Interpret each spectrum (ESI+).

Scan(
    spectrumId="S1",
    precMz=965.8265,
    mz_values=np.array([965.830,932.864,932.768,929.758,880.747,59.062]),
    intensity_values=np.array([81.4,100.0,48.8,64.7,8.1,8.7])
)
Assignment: Ion formula probably C61H109N2O6+. This ion alone may not settle the call. Some main peaks are unassigned, so the spectrum may be mixed. Elutes at 626 s.

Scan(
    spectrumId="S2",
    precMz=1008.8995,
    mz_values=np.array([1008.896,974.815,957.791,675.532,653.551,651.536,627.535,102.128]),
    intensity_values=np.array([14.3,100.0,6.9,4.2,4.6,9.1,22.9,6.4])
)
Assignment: Ion formula probably C65H118NO6+. Some main peaks are unassigned, so the spectrum may be mixed. Elutes at 626 s.

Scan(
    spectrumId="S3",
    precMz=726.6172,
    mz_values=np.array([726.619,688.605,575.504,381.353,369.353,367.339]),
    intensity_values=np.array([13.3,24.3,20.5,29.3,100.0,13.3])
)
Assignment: Ion formula probably C50H80NO2+. Elutes at 627 s.
Assigned peaks: 367.339: C27H43+ | 369.353: C27H45+ | 381.353: C28H45+ | 688.605: C47H78NO2+ | 726.619: precursor

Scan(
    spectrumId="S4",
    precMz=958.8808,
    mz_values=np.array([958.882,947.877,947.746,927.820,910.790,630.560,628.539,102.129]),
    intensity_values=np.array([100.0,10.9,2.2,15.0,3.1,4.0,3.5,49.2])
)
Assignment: Ion formula probably C61H116NO6+. Elutes at 629 s.

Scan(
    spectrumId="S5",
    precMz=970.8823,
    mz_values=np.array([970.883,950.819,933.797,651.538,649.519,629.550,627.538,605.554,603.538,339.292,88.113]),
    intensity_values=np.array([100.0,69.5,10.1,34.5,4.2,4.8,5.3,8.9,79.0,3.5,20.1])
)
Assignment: Ion formula probably C62H116NO6+. Elutes at 634 s.
Assigned peaks: 339.292: C21H39O3+ | 603.538: C39H71O4+ | 605.554: C39H73O4+ | 627.538: C41H71O4+ | 629.550: C41H73O4+ | 970.883: precursor

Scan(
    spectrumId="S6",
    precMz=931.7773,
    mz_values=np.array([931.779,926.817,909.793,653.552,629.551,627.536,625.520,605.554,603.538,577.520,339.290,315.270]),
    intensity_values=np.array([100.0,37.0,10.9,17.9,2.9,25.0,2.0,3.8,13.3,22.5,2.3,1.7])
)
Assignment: Ion formula probably C59H104NaO6+. Class: Glycerolipids. Elutes at 637 s.
Assigned peaks: 315.270: C22H35O+ | 931.779: precursor

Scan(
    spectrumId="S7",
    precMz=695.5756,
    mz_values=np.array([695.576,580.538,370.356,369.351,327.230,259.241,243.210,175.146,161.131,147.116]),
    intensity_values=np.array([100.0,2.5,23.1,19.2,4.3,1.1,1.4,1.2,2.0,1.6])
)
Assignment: A weak lead: CE 20:4, C47H76O2, [M+Na]+. Elutes at 638 s.

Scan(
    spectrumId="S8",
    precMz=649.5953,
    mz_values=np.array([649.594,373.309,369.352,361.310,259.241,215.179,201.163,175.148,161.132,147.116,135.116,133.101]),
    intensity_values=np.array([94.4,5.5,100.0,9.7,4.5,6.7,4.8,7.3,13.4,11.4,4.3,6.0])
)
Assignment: A weak lead: CE 18:2, C45H76O2, [M+H]+. Elutes at 648 s.
Assigned peaks: 133.101: C10H13+ | 135.116: C10H15+ | 147.116: C11H15+ | 161.132: C12H17+ | 175.148: C13H19+ | 201.163: C15H21+ | 215.179: C16H23+ | 259.241: C19H31+ | 361.310: C24H41O2+ | 369.352: C27H45+ | 373.309: C25H41O2+ | 649.594: precursor

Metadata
Sample origin: Mus musculus
Study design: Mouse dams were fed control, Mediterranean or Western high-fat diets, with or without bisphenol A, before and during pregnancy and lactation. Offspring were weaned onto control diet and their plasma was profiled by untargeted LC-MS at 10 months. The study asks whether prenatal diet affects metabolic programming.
Run details: material: plasma; treatment: maternal Western diet plus BPA; time: 10 months
Study: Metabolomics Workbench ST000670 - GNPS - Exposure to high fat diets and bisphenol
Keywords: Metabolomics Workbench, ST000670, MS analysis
